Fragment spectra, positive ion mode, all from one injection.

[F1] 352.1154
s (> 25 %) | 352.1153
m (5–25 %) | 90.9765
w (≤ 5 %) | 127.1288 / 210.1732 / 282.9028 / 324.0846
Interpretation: Ion formula C18H19NNaO5+; adduct and structure open. Another ion of the same compound would help confirm this. Eluted at 3.4 min.

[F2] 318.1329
s (> 25 %) | 272.0912 [C15H14NO4+ (C2H6O lost)] / 290.1015 [C15H16NO5+ (C2H4 lost)] / 318.1332 [C17H20NO5+ (precursor)]
m (5–25 %) | 163.0991 / 200.1071 [C13H14NO+] / 228.1016 [C14H14NO2+ (C3H6O3 lost)] / 273.0944 / 291.1049
Interpretation: C17H20NO5+; most likely C17H19NO5 as [M+H]+. No structure assigned. Confidence 0.88. Eluted at 3.3 min.

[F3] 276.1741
s (> 25 %) | 58.0656 [C3H8N+] / 84.0808 [C5H10N+] / 276.1737 [C20H22N+ (precursor)]
m (5–25 %) | 84.9598 / 235.1684
w (≤ 5 %) | 210.9498 / 230.9565
Interpretation: Tentatively cyclobenzaprine, CN(C)CCC=C1c2ccccc2C=Cc2ccccc21 (C20H21N, [M+H]+). Likely class: Dibenzocycloheptenes. Confidence 0.53. Eluted at 3.4 min.
Chance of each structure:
  cyclobenzaprine, CN(C)CCC=C1c2ccccc2C=Cc2ccccc21 as [M+H]+, p=0.53
  E-10-Hydroxyamitriptyline, CN(C)CCC=C1c2ccccc2CC(O)c2ccccc21 as [M+H-H2O]+, p=0.12
  not listed, p=0.35

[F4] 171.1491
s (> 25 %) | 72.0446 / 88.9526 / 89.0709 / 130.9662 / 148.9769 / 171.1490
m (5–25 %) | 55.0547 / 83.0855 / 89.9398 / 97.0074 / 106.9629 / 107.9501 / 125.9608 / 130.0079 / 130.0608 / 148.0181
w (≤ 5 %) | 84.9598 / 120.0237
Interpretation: Tentatively 3-Cyclohexyl-1,1-dimethylurea, CN(C)C(=O)NC1CCCCC1 (C9H18N2O, [M+H]+). Eluted at 3.2 min.

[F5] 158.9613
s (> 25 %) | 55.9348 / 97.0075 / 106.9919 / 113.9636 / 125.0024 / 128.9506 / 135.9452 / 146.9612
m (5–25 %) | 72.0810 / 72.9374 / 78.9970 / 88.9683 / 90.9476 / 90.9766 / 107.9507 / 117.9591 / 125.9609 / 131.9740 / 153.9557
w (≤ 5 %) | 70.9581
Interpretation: Reads as inorganic or metal-containing ion. Confidence 0.80. Eluted at 3.2 min.

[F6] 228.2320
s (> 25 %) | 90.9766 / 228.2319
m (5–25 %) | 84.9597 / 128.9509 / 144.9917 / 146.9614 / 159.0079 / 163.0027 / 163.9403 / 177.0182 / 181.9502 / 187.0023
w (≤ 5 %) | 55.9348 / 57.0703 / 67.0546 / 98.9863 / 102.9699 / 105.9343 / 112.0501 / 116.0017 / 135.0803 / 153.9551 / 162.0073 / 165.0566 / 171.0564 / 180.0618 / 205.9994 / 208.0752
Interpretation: Ion formula probably C14H30NO+. The call may need more than this one scan. Some main peaks are unassigned, so the spectrum may be mixed. Eluted at 3.4 min.

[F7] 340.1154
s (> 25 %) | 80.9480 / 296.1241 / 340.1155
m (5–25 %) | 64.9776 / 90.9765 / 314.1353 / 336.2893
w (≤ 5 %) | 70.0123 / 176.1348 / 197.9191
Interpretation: Ion formula probably C17H19NNaO5+. Eluted at 3.4 min.

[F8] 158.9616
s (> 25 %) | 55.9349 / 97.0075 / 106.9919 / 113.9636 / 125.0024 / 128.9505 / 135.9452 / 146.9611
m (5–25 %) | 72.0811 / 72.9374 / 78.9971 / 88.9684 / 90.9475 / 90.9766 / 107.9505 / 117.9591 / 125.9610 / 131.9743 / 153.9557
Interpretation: Reads as inorganic or metal-containing ion. Confidence 0.80. Eluted at 3.4 min.

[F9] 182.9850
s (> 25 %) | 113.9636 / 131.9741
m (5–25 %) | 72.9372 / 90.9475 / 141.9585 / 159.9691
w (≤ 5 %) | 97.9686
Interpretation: Reads as inorganic or metal-containing ion. Confidence 0.80. Eluted at 3.4 min.

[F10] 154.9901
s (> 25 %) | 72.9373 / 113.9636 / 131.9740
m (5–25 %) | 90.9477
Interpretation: Reads as inorganic or metal-containing ion. Confidence 0.80. Eluted at 3.3 min.

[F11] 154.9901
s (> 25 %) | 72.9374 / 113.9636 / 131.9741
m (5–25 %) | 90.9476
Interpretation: Reads as inorganic or metal-containing ion. Confidence 0.80. Eluted at 3.5 min.

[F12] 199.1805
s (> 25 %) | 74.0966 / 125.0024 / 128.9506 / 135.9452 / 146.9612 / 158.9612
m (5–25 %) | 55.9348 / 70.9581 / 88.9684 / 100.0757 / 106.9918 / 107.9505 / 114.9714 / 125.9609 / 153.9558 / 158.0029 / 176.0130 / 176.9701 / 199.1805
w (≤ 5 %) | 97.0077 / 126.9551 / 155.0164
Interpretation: Ion formula probably C11H23N2O+. The call may need more than this one scan. Some main peaks are unassigned, so the spectrum may be mixed. Eluted at 3.5 min.

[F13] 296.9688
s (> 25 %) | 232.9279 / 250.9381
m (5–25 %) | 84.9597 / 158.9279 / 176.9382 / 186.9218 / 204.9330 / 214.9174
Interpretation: Reads as inorganic or metal-containing ion. Confidence 0.80. Eluted at 3.4 min.

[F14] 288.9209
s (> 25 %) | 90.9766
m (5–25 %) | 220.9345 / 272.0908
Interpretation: Reads as inorganic or metal-containing ion. This scan alone may not settle the call. Confidence 0.76. Eluted at 3.4 min.

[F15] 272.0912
s (> 25 %) | 200.1066 [C13H14NO+ (C2O3 lost)] / 228.1021 [C14H14NO2+ (CO2 lost)] / 248.8998 / 272.0914 [C15H14NO4+ (precursor)]
m (5–25 %) | 84.9597 / 172.1109 [C12H14N+ (C3O4 lost)] / 174.1584 / 188.1070 [C12H14NO+ (C3O3 lost)] / 192.9103 / 208.9543 / 210.9218 / 220.9069 / 230.1396 / 244.0961 [C14H14NO3+ (CO lost)] / 266.9100
Interpretation: Ion formula probably C15H14NO4+. Confidence 0.77. Eluted at 3.4 min.

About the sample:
Organism or sample type: Mus musculus
Instrument: Q Exactive
Preparation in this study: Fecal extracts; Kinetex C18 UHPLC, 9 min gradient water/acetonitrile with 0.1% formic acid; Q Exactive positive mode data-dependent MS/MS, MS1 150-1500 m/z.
Run type: standard
Strain: C57BL/6N
Material: feces
Method: C18 UHPLC, Q Exactive, positive mode
Dataset: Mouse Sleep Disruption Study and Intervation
Keywords: Sleep Disruption
Accession: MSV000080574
